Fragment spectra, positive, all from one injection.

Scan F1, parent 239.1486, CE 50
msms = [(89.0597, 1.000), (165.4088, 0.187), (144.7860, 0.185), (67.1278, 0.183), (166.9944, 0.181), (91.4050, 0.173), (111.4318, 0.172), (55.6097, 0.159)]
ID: Ion formula C10H23O6+; adduct and structure open. A better scan would help confirm this. Much of the strong signal is not assigned to this ion. It comes off at 3.8 min.

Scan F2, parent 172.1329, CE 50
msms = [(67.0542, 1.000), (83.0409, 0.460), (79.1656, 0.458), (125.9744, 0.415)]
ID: Ion formula C9H18NO2+; adduct and structure open. Much of the strong signal is not assigned to this ion. It comes off at 3.8 min.

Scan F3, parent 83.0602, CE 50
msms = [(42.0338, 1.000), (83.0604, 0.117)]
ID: Ion formula C4H7N2+; adduct and structure open. A better scan would help confirm this. (p = 0.98). It comes off at 3.8 min.
Peak formulas, by exact mass: m/z 42.0338 C2H4N+ (C2H3N lost) | m/z 83.0604 C4H7N2+ (precursor)

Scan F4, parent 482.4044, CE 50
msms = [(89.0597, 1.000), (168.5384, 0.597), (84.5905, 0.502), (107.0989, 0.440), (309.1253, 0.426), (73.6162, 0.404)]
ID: Ion formula C25H56NO7+; adduct and structure open. A better scan would help confirm this. Much of the strong signal is not assigned to this ion. It comes off at 3.8 min.

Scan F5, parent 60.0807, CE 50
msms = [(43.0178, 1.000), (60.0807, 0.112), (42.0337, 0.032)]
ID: Tentative composition C3H10N+. May be an in-source fragment. The spectrum may be mixed. It comes off at 3.8 min.

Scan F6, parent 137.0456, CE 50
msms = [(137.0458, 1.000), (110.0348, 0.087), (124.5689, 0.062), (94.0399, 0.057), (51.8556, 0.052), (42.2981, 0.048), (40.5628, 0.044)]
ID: Ion formula C5H5N4O+; adduct and structure open. A better scan would help confirm this. It comes off at 3.8 min.

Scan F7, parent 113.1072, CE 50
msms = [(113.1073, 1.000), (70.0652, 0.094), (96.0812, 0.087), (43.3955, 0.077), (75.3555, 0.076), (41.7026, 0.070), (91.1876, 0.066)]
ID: Ion formula C6H13N2+; adduct and structure open. It comes off at 3.8 min.

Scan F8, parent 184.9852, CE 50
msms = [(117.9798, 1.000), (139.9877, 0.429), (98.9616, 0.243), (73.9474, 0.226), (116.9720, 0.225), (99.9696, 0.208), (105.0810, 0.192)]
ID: Likely inorganic or metal-containing ion. (p = 0.80). It comes off at 3.8 min.

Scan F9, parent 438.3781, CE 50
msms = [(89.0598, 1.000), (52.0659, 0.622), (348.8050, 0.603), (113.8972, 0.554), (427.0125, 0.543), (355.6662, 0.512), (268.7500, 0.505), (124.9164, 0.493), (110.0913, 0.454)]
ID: Tentative composition C23H52NO6+. A better scan would help confirm this. Much of the strong signal is not assigned to this ion. It comes off at 3.8 min.

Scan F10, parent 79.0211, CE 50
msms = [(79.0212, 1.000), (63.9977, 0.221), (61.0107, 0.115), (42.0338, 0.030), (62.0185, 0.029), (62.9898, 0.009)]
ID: Likely Dimethyl sulfoxide, C[S+](C)[O-] (C2H6OS, [M+H]+). (p = 0.90). It comes off at 3.8 min.
Peak formulas, by exact mass: m/z 61.0107 C2H5S+ (H2O lost) | m/z 62.9898 CH3OS+ (CH4 lost) | m/z 79.0212 C2H7OS+ (precursor)
Ranked candidates for C2H6OS [M+H]+: Dimethyl sulfoxide, C[S+](C)[O-], p=90% | something else, p=10%

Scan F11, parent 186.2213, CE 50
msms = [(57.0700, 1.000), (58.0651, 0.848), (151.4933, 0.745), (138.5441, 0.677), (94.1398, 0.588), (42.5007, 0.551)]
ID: Ion formula C12H28N+; adduct and structure open. A better scan would help confirm this. The spectrum may be mixed. It comes off at 3.8 min.

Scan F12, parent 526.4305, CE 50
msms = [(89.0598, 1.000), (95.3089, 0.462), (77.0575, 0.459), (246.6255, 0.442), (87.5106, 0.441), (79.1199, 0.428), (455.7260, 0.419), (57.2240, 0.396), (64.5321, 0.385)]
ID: Tentative composition C27H60NO8+. A better scan would help confirm this. Much of the strong signal is not assigned to this ion. It comes off at 3.8 min.

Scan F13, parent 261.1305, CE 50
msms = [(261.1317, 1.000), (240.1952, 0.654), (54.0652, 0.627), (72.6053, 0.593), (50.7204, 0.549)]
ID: Ion formula C10H22NaO6+; adduct and structure open. This ion alone may not settle the call. Much of the strong signal is not assigned to this ion. It comes off at 3.8 min.

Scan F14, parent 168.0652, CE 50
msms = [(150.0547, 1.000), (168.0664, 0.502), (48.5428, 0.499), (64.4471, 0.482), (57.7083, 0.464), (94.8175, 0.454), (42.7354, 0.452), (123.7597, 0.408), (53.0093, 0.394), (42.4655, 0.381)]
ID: Ion formula C8H10NO3+; adduct and structure open. A better scan would help confirm this. Much of the strong signal is not assigned to this ion. It comes off at 3.8 min.

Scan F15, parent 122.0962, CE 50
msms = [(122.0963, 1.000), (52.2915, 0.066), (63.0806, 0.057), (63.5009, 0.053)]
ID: Ion formula C8H12N+; adduct and structure open. A better scan would help confirm this. It comes off at 3.8 min.

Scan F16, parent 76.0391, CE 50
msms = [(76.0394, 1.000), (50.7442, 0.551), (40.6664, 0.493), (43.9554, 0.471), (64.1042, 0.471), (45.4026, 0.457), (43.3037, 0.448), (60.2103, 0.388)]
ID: Tentative composition C2H6NO2+. A better scan would help confirm this. Much of the strong signal is not assigned to this ion. It comes off at 3.8 min.

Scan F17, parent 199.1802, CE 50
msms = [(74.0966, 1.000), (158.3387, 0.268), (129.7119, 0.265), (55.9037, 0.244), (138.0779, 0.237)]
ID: Ion formula C11H23N2O+; adduct and structure open. Much of the strong signal is not assigned to this ion. It comes off at 3.8 min.

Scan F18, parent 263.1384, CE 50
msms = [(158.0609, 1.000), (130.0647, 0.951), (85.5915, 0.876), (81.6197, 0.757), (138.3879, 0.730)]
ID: Ion formula C14H19N2O3+; adduct and structure open. A better scan would help confirm this. Much of the strong signal is not assigned to this ion. It comes off at 3.8 min.

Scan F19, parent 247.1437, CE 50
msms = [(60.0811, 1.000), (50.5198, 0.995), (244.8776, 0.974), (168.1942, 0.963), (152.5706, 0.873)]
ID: Tentative composition C14H19N2O2+. Much of the strong signal is not assigned to this ion. It comes off at 3.8 min.

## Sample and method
Species: Homo sapiens (uninfected)
Acquired on: Thermo Orbitrap Exploris 240
Time: 12 h
Dose: 41 µM
Material: red blood cells
Health: uninfected
This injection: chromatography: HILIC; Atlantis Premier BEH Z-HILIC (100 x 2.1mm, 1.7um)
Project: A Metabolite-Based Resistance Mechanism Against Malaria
